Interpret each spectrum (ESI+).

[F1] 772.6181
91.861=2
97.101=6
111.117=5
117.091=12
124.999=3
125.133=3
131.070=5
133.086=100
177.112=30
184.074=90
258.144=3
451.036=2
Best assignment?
Low-mass fragments fit 133.086 C6H13O3+, 131.070 C6H11O3+, 117.091 C6H13O2+, 97.101 C7H13+. Often a marker: 133.086 (polyethylene glycol unit); isomers are possible. Retention time: 1882 s.

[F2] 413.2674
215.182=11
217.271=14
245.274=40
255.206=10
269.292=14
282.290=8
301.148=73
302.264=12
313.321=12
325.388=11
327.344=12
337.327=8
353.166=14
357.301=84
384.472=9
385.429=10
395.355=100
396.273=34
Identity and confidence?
Ion formula C24H38NaO4+; adduct and structure open. This scan alone may not settle the call. Some main peaks are unassigned, so the spectrum may be mixed. Retention time: 1884 s.

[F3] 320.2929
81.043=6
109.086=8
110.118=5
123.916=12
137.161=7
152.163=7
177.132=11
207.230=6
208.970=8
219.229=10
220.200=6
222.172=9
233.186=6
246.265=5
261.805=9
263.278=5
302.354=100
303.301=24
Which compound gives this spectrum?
Best ion formula, uncertain: C19H39NNaO+. This ion alone may not settle the call. Some main peaks are unassigned, so the spectrum may be mixed. Retention time: 1893 s.

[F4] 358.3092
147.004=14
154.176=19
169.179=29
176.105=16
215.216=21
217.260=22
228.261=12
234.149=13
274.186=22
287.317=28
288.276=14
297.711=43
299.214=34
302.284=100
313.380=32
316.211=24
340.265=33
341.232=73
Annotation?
Ion formula C22H41NNaO+; adduct and structure open. This ion alone may not settle the call. Retention time: 1900 s.

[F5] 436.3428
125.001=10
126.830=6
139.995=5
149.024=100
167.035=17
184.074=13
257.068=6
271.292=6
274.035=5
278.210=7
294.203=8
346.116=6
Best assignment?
Assigned ions: 167.035 C8H7O4+, 149.024 C8H5O3+. Best ion formula, uncertain: C26H46NO4+. Retention time: 1906 s.
Chance of each structure for C26H42O4 [M+NH4]+: Dinonyl phthalate, CCCCCCCCCOC(=O)c1ccccc1C(=O)OCCCCCCCCC: 0.13; 2-octadecoxycarbonylbenzoic acid, CCCCCCCCCCCCCCCCCCOC(=O)c1ccccc1C(=O)O: 0.08; Octyl decyl phthalate, CCCCCCCCCCOC(=O)c1ccccc1C(=O)OCCCCCCCC: 0.05; 2-(11-methylheptadecoxycarbonyl)benzoic acid, CCCCCCC(C)CCCCCCCCCCOC(=O)c1ccccc1C(=O)O: 0.03; 2-octadecan-5-yloxycarbonylbenzoic acid, CCCCCCCCCCCCCC(CCCC)OC(=O)c1ccccc1C(=O)O: 0.03; none of these: 0.68

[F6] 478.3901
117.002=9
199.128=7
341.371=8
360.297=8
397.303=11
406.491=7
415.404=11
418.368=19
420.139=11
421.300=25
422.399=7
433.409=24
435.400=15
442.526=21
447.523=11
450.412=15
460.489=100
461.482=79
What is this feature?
Precursor loses C2H4O2 to 418.368. Best ion formula, uncertain: C29H52NO4+. Some main peaks are unassigned, so the spectrum may be mixed. Retention time: 1915 s.

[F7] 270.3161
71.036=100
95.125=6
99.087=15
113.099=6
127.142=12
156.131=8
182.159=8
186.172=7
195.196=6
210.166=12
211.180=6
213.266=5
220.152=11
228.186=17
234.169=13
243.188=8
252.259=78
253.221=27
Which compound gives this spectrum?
Best ion formula, uncertain: C18H40N+. Some main peaks are unassigned, so the spectrum may be mixed. Retention time: 1919 s.

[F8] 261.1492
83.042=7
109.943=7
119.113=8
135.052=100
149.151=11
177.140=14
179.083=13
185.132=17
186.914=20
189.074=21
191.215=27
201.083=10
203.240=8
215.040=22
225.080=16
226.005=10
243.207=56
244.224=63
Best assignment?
Best ion formula, uncertain: C16H21O3+. This scan alone may not settle the call. Some main peaks are unassigned, so the spectrum may be mixed. Retention time: 1922 s.

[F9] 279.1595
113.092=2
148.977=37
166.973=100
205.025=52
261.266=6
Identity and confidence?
Ion formula C16H23O4+; adduct and structure open. This scan alone may not settle the call. Some main peaks are unassigned, so the spectrum may be mixed. Retention time: 1924 s.

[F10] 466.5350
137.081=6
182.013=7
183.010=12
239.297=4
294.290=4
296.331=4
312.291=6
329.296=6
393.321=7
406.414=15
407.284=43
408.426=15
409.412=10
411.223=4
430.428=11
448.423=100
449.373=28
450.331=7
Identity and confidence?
Best ion formula, uncertain: C32H68N+. Some main peaks are unassigned, so the spectrum may be mixed. Retention time: 1931 s.

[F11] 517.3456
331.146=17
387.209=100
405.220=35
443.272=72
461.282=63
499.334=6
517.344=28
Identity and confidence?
Precursor loses C4H8 to 461.282. Candidate ion formulas, none certain: C31H50O4P+ (score 0.40, explains 100%). Retention time: 1931 s.

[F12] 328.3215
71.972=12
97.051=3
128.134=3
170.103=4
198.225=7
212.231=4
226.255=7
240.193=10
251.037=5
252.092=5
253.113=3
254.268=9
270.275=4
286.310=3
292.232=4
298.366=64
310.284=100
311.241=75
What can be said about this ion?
Best ion formula, uncertain: C20H42NO2+. Retention time: 1943 s.

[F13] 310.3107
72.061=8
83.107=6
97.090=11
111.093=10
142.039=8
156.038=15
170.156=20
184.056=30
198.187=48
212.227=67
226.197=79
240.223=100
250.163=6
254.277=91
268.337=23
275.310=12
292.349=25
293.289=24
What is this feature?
Best ion formula, uncertain: C20H40NO+. This scan alone may not settle the call. Some main peaks are unassigned, so the spectrum may be mixed. Retention time: 1944 s.

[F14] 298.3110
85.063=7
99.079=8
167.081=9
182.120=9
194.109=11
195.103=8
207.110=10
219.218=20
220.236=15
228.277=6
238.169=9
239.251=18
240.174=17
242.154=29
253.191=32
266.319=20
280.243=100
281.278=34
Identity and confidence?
Best ion formula, uncertain: C19H40NO+. Some main peaks are unassigned, so the spectrum may be mixed. Retention time: 1948 s.

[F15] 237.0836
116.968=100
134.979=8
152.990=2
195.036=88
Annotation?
Likely calcium adduct ion: CaC8H21O3S+. Retention time: 1963 s.

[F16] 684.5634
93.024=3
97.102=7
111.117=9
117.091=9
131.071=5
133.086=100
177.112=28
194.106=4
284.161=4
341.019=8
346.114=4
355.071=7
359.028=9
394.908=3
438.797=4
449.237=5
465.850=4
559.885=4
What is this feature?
Main product ions: 117.091 C6H13O2+, 111.117 C8H15+, 97.102 C7H13+. [M+NH4]+ of C36H74O10; a weak lead is CCCCCCCCCCCCCCCCCCOCCOCCOCCOCCOCCOCCOCCOCCOCCO or something close to it. Retention time: 1964 s.
Chance of each structure for C36H74O10 [M+NH4]+: CCCCCCCCCCCCCCCCCCOCCOCCOCCOCCOCCOCCOCCOCCOCCO: 0.61; none of these: 0.39

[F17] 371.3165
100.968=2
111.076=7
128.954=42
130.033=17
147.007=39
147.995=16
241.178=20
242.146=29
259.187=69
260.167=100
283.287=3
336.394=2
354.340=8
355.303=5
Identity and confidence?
Ion formula C22H43O4+; adduct and structure open. This scan alone may not settle the call. Some main peaks are unassigned, so the spectrum may be mixed. Retention time: 1977 s.

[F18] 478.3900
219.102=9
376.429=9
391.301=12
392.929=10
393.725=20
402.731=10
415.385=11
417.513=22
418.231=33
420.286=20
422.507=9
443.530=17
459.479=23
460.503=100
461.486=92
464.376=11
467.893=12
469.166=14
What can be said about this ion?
Best ion formula, uncertain: C29H52NO4+. Some main peaks are unassigned, so the spectrum may be mixed. Retention time: 1978 s.

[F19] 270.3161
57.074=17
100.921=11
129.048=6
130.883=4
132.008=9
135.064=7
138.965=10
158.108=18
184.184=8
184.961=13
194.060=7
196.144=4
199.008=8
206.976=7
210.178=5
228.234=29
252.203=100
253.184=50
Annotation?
Ion formula C18H40N+; adduct and structure open. Some main peaks are unassigned, so the spectrum may be mixed. Retention time: 1980 s.

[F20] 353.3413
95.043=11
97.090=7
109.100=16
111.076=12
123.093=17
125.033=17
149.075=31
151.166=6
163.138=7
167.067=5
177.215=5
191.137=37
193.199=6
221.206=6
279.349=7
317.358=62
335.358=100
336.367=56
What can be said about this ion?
Ion formula C23H45O2+; adduct and structure open. This scan alone may not settle the call. Some main peaks are unassigned, so the spectrum may be mixed. Retention time: 1983 s.

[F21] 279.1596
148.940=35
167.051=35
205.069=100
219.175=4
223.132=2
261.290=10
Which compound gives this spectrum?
Best ion formula, uncertain: C16H23O4+. Some main peaks are unassigned, so the spectrum may be mixed. Retention time: 1986 s.

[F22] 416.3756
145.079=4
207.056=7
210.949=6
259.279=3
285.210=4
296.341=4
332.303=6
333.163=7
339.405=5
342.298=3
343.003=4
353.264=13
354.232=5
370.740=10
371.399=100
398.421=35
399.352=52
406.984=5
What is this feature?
Best ion formula, uncertain: C24H50NO4+. This scan alone may not settle the call. Some main peaks are unassigned, so the spectrum may be mixed. Retention time: 1989 s.

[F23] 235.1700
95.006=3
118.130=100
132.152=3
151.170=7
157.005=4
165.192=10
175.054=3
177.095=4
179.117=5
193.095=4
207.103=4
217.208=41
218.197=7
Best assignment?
Best ion formula, uncertain: C15H23O2+. This scan alone may not settle the call. Some main peaks are unassigned, so the spectrum may be mixed. Retention time: 1991 s.

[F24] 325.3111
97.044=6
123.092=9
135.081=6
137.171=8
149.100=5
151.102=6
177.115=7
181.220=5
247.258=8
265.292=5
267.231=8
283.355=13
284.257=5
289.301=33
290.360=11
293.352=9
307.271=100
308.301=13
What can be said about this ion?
Ion formula C21H41O2+; adduct and structure open. This scan alone may not settle the call. Some main peaks are unassigned, so the spectrum may be mixed. Retention time: 1992 s.

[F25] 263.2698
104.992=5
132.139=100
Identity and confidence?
Best ion formula, uncertain: C14H35N2O2+. Retention time: 1993 s.

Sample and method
Species: Homo sapiens
Instrument: LTQ Orbitrap Velos
Treatment: mock infection (no virus)
Time: 36 h
Material: primary lung fibroblasts
Method: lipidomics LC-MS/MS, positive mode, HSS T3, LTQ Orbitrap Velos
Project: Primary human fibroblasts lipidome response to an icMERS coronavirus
